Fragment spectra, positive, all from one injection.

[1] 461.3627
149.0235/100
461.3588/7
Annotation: Best ion formula, uncertain: C29H49O4+. Retention 1004 s.
Peak formulas, by exact mass: 149.0235 = C8H5O3+; 461.3588 = precursor
Structure candidates for C29H48O4 [M+H]+, most likely first: 2-henicosoxycarbonylbenzoic acid, CCCCCCCCCCCCCCCCCCCCCOC(=O)c1ccccc1C(=O)O 0.25; 1-O-decyl 2-O-undecyl benzene-1,2-dicarboxylate, CCCCCCCCCCCOC(=O)c1ccccc1C(=O)OCCCCCCCCCC 0.11; 2-O-heptan-2-yl 1-O-tetradecyl benzene-1,2-dicarboxylate, CCCCCCCCCCCCCCOC(=O)c1ccccc1C(=O)OC(C)CCCCC 0.04; 1-O-octyl 2-O-tridecyl benzene-1,2-dicarboxylate, CCCCCCCCCCCCCOC(=O)c1ccccc1C(=O)OCCCCCCCC 0.04; something else 0.56

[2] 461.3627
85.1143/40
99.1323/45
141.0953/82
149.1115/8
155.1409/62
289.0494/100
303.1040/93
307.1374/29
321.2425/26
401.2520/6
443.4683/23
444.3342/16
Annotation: Best ion formula, uncertain: C29H49O4+. A better scan would help confirm this. Much of the strong signal is not assigned to this ion. Retention 1005 s.

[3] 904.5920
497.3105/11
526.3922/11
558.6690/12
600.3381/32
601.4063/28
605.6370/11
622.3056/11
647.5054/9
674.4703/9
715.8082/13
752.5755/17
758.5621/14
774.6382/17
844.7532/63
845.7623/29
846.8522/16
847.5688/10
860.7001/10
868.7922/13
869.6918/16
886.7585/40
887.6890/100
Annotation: Best ion formula, uncertain: C47H87NO13P+. Much of the strong signal is not assigned to this ion. Retention 1021 s.

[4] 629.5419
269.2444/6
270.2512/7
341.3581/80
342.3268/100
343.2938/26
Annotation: Best ion formula, uncertain: C41H71O4+. What was isolated is the M+2 isotope of that ion. Retention 1027 s.

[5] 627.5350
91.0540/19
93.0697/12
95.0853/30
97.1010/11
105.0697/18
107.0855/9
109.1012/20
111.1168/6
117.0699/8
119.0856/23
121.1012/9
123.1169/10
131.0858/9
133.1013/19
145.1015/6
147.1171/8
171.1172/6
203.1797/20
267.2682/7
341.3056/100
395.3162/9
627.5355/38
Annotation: Best ion formula, uncertain: C41H71O4+. Retention 1027 s.
Peak formulas, by exact mass: 91.0540 = C7H7+; 93.0697 = C7H9+; 95.0853 = C7H11+; 97.1010 = C7H13+; 105.0697 = C8H9+; 107.0855 = C8H11+; 109.1012 = C8H13+; 111.1168 = C8H15+; 117.0699 = C9H9+; 119.0856 = C9H11+; 121.1012 = C9H13+; 123.1169 = C9H15+; 131.0858 = C10H11+; 133.1013 = C10H13+; 145.1015 = C11H13+; 147.1171 = C11H15+; 171.1172 = C13H15+; 203.1797 = C15H23+; 267.2682 = C18H35O+; 341.3056 = C21H41O3+; 395.3162 = C24H43O4+; 627.5355 = precursor

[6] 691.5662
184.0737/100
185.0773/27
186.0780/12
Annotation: Reads as inorganic or metal-containing ion. A better scan would help confirm this. Retention 1034 s.

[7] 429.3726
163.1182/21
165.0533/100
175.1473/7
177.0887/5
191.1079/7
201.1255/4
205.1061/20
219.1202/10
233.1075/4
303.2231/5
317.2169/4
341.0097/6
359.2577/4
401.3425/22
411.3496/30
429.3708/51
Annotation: The ion is C29H49O2+. A better scan would help confirm this. Much of the strong signal is not assigned to this ion. Retention 1053 s.

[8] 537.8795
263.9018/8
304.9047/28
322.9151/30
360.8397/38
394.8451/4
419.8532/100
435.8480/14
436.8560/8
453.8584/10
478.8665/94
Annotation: Reads as inorganic or metal-containing ion. Retention 1053 s.

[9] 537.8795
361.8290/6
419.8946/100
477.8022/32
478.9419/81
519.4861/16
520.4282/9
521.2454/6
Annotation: Reads as inorganic or metal-containing ion. A better scan would help confirm this. Retention 1054 s.

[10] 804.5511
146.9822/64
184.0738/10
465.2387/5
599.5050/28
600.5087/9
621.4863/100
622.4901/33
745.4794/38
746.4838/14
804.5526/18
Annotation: Ion C44H80NNaO8P+, likely [M+Na]+ of C44H80NO8P; structure open. Retention 1058 s.
Peak formulas, by exact mass: 146.9822 = C2H5NaO4P+; 599.5050 = C39H67O4+; 745.4794 = C41H71NaO8P+; 804.5526 = precursor

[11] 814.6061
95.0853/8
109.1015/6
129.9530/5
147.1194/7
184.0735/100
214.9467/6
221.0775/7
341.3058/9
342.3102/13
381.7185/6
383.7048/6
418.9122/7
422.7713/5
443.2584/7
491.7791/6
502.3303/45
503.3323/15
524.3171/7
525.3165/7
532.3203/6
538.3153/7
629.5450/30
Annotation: Low-mass fragments fit 109.1015 C8H13+, 95.0853 C7H11+. Retention 1062 s.

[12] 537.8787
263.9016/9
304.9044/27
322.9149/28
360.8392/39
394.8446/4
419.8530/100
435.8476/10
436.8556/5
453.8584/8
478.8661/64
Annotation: Reads as inorganic or metal-containing ion. Retention 1072 s.

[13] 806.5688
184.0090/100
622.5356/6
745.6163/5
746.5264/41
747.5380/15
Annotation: Best ion formula, uncertain: C46H81NO8P+. A better scan would help confirm this. Retention 1080 s.

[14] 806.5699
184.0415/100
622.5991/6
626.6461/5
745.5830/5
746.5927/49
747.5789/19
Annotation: Best ion formula, uncertain: C46H81NO8P+. A better scan would help confirm this. Much of the strong signal is not assigned to this ion. Retention 1090 s.

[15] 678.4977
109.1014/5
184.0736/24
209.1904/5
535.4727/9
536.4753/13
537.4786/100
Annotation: Best ion formula, uncertain: C36H71NO8P+. What was isolated is the M+2 isotope of that ion. Retention 1091 s.

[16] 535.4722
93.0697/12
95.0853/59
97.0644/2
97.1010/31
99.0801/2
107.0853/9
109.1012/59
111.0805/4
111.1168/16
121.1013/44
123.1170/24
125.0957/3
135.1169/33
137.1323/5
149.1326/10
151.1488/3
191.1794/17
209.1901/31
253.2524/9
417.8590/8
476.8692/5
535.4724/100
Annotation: Best ion formula, uncertain: C34H63O4+. Retention 1094 s.
Peak formulas, by exact mass: 93.0697 = C7H9+; 95.0853 = C7H11+; 97.0644 = C6H9O+; 97.1010 = C7H13+; 99.0801 = C6H11O+; 107.0853 = C8H11+; 109.1012 = C8H13+; 111.0805 = C7H11O+; 111.1168 = C8H15+; 121.1013 = C9H13+; 123.1170 = C9H15+; 125.0957 = C8H13O+; 135.1169 = C10H15+; 137.1323 = C10H17+; 149.1326 = C11H17+; 151.1488 = C11H19+; 191.1794 = C14H23+; 209.1901 = C14H25O+; 253.2524 = C17H33O+; 535.4724 = precursor

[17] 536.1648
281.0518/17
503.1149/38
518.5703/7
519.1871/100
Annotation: Reads as siloxane background ion. A better scan would help confirm this. Retention 1132 s.

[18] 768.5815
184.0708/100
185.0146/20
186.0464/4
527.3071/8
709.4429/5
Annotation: Best ion formula, uncertain: C44H81NO7P+. What was isolated is the M+2 isotope of that ion. Retention 1184 s.

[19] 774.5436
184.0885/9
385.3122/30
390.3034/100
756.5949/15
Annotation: Best ion formula, uncertain: C45H77NO7P+. A better scan would help confirm this. Retention 1197 s.
Peak formulas, by exact mass: 385.3122 = C26H41O2+

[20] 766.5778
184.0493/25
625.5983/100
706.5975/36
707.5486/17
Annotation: Best ion formula, uncertain: C44H81NO7P+. A better scan would help confirm this. Retention 1200 s.

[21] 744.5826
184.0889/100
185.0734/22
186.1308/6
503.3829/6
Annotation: Tentatively the lipid PC O-34:3 (C42H80NO7P, [M+H]+). What was isolated is the M+2 isotope of that ion. Retention 1201 s.

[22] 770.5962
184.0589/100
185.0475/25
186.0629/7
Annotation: Best ion formula, uncertain: C47H80NO7+. A better scan would help confirm this. Retention 1209 s.

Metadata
Acquired on: LTQ Velos ETD
Run type: pooled QC
Method: LC-MS/MS lipidomics positive mode
Data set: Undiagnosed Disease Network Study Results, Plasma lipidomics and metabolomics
